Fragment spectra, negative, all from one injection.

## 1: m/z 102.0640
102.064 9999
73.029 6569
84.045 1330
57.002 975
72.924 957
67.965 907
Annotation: No formula scored well. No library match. The spectrum may be mixed. RT 637 s. CE 40.

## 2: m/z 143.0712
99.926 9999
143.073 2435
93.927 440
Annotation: The ion is C7H11O3-. A better scan would help confirm this. The spectrum may be mixed. RT 638 s. CE 40.

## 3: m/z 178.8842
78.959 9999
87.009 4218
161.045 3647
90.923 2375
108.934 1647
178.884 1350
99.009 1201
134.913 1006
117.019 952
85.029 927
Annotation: No formula scored well. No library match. The spectrum may be mixed. RT 635 s. CE 40.

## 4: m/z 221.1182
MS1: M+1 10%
137.024 9999 "C7H5O3-"
93.034 9433 "C6H5O-"
221.119 6977 "C13H17O3- (precursor)"
206.127 1721
99.081 917 "C6H11O-"
78.959 805
91.019 461
179.145 429
141.134 408
Annotation: [M-H]- of C13H18O3; a weak lead is Hexyl salicylate, CCCCCCOC(=O)c1ccccc1O or something close to it. Class: Benzene and substituted derivatives. RT 637 s. CE 40.
Structure candidates for C13H18O3 [M-H]-, most likely first: Hexyl salicylate, CCCCCCOC(=O)c1ccccc1O: 0.39; something else: 0.61

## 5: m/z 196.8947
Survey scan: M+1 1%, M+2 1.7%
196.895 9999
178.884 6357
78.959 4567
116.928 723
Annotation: Reads as inorganic or metal-containing ion. RT 637 s. CE 40.

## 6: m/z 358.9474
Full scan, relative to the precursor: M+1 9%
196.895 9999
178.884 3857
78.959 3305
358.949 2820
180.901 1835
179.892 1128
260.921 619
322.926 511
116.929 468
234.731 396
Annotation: Reads as inorganic or metal-containing ion. RT 635 s. CE 40.

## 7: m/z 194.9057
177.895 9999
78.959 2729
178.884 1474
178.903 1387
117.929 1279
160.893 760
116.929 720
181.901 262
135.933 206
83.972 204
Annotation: Reads as inorganic or metal-containing ion. RT 634 s. CE 40.

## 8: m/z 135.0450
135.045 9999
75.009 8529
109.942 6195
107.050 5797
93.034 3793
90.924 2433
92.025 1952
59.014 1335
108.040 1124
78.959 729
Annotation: Likely formula C8H8O2 ([M-H]-, ion C8H7O2-). The spectrum may be mixed. RT 638 s. CE 40.

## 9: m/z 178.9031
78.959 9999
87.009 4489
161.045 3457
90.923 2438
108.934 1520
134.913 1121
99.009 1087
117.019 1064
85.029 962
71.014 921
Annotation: No formula scored well. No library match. The spectrum may be mixed. RT 635 s. CE 40.

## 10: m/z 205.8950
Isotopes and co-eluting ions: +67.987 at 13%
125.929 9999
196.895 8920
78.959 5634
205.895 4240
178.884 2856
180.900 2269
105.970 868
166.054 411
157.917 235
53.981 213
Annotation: Reads as inorganic or metal-containing ion. RT 635 s. CE 40.

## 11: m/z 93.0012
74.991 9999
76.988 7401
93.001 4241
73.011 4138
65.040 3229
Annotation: Tentative composition C2H5O2S-. This ion alone may not settle the call. The spectrum may be mixed. RT 635 s. CE 40.

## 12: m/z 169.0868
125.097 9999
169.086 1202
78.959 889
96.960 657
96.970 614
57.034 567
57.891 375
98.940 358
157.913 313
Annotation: Losses from the precursor: CO2 to 125.097. Tentative formulas, best first: C9H13O3- (48% of fragment height). Top candidate: [M-H]- of C9H14O3. Assuming C9H13O3-: fragment formulas: 125.097 C8H13O-, 57.034 C3H5O-. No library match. RT 636 s. CE 40.

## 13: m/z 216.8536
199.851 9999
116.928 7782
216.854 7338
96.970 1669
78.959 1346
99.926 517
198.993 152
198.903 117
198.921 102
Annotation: Reads as inorganic or metal-containing ion. RT 639 s. CE 40.

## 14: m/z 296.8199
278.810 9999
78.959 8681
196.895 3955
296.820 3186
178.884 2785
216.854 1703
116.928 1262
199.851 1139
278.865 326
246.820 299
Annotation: Reads as inorganic or metal-containing ion. RT 638 s. CE 40.

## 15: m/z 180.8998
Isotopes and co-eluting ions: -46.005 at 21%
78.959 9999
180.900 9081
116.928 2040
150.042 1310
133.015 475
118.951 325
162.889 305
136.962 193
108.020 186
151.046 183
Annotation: Reads as inorganic or metal-containing ion. RT 640 s. CE 40.

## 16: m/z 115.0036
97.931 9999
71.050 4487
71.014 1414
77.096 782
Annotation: The ion is C4H3O4-. The spectrum may be mixed. RT 633 s. CE 40.

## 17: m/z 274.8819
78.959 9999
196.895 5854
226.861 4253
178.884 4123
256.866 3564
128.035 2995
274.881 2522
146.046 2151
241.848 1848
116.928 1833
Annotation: Reads as inorganic or metal-containing ion. RT 639 s. CE 40.

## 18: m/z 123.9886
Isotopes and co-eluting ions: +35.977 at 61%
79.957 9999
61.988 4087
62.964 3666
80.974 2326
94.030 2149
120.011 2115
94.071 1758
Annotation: Reads as inorganic or metal-containing ion. RT 638 s. CE 40.

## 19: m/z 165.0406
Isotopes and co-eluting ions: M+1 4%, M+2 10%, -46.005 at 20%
149.009 9999 "C4H5O6-"
165.041 2734 "C5H9O6- (precursor)"
121.029 2333
79.957 1141
74.991 863
75.009 745 "C2H3O3-"
91.022 414
93.001 344
150.032 269
93.035 171
Annotation: The ion is C5H9O6-. Class: Organooxygen compounds. A better scan would help confirm this. RT 636 s. CE 40.

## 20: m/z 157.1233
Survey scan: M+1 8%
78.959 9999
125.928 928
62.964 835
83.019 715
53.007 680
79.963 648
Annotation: The ion is C9H17O2-. Much of the strong signal is not assigned to this ion. RT 634 s. CE 40.

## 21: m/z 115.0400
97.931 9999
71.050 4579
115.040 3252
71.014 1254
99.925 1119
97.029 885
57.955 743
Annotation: The ion is C5H7O3-. A better scan would help confirm this. The spectrum may be mixed. RT 634 s. CE 40.

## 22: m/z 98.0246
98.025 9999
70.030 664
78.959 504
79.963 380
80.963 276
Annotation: The ion is C4H4NO2-. RT 636 s. CE 40.

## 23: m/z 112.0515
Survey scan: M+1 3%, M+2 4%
112.052 9999 "C4H6N3O- (precursor)"
68.996 319
70.030 269 "C3H4NO-"
68.001 209 "C2N2O-•"
110.036 113
Annotation: The ion is C4H6N3O-. RT 638 s. CE 40.

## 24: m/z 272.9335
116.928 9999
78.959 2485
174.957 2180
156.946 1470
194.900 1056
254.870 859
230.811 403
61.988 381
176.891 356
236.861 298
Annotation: Reads as inorganic or metal-containing ion. The spectrum may be mixed. RT 632 s. CE 40.

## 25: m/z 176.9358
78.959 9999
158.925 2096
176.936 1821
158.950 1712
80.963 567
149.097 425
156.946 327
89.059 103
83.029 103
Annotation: Reads as inorganic or metal-containing ion. A better scan would help confirm this. RT 639 s. CE 40.

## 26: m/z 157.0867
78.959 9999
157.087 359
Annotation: Tentative composition C8H13O3-. A better scan would help confirm this. The spectrum may be mixed. RT 636 s. CE 40.

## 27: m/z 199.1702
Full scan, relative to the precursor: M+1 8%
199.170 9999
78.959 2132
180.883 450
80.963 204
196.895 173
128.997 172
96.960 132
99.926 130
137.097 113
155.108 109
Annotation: The ion is C12H23O2-. RT 633 s. CE 40.

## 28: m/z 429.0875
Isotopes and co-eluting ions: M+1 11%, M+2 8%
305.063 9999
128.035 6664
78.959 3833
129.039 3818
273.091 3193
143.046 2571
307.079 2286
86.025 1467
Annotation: By mass alone: 143.046 C5H7N2O3-, 128.035 C5H6NO3-, 86.025 C3H4NO2-. No formula scored well. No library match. RT 633 s. CE 40.

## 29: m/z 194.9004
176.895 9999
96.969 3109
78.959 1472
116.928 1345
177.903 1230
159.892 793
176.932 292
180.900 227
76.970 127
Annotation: Reads as inorganic or metal-containing ion. The spectrum may be mixed. RT 640 s. CE 40.

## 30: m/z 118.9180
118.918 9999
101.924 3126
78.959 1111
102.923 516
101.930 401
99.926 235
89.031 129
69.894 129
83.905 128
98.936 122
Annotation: Reads as inorganic or metal-containing ion. The spectrum may be mixed. RT 634 s. CE 40.

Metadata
Mass spectrometer: Thermo Q Exactive HF-X Orbitrap
Sample metadata: method: data-dependent MS/MS, negative mode; run type: pooled QC; material: Brain; chromatography: HILIC; SeQuant ZIC- pHILIC (150 x 2.1mm,5um)
Title: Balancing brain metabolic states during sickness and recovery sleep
